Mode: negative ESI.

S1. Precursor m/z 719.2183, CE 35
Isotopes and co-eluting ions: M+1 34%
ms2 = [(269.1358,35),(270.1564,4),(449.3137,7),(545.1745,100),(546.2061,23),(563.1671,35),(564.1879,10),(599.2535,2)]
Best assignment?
Ion formula probably C34H39O17-. A better scan would help confirm this. It comes off at 52.6 min.

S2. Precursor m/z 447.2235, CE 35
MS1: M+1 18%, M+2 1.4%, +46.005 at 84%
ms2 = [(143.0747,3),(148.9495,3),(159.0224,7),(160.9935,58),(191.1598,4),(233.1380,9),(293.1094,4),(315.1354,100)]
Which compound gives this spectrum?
Ion formula C21H35O10-; adduct and structure open. A better scan would help confirm this. Much of the strong signal is not assigned to this ion. It comes off at 52.4 min.

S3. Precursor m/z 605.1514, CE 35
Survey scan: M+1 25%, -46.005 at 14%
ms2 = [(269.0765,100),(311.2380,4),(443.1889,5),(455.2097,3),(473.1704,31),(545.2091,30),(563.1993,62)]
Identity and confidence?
Ion formula C28H29O15-; adduct and structure open. A better scan would help confirm this. Much of the strong signal is not assigned to this ion. It comes off at 52.6 min.

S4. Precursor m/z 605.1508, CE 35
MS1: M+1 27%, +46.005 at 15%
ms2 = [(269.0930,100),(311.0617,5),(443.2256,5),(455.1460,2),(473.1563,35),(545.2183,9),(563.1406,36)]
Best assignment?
Ion formula C28H29O15-; adduct and structure open. A better scan would help confirm this. Much of the strong signal is not assigned to this ion. It comes off at 52.3 min.

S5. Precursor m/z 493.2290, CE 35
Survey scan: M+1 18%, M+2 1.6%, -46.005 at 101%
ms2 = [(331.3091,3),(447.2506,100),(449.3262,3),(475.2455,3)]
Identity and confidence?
Ion formula probably C22H37O12-. A better scan would help confirm this. Much of the strong signal is not assigned to this ion. It comes off at 52.4 min.

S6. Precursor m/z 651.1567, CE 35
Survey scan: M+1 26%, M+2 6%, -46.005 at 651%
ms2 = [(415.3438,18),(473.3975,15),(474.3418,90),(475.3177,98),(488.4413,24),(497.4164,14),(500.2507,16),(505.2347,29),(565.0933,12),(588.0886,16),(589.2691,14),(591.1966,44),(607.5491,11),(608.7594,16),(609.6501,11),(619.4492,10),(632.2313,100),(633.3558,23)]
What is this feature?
Ion formula C29H31O17-; adduct and structure open. This ion alone may not settle the call. Much of the strong signal is not assigned to this ion. It comes off at 52.3 min.

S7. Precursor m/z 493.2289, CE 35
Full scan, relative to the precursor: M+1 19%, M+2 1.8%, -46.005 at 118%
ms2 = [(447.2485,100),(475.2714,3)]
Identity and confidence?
Ion formula probably C22H37O12-. A better scan would help confirm this. Much of the strong signal is not assigned to this ion. It comes off at 52.0 min.

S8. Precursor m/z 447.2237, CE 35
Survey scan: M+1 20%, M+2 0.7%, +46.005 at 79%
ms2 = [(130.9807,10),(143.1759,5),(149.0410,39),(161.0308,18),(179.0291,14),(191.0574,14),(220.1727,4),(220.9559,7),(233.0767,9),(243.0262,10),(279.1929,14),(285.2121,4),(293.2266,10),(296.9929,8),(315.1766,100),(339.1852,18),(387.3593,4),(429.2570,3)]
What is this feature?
Ion formula C21H35O10-; adduct and structure open. A better scan would help confirm this. Much of the strong signal is not assigned to this ion. It comes off at 52.8 min.

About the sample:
Listed for the study as a whole: Petroselinum crispum, blank sample
Instrument: LTQ-FT (Thermo Fisher Scientific)
Sample: tissue: shoot; organism: Petroselinum crispum; cultivar: Paramount
Study: LC-MS analysis of parsley
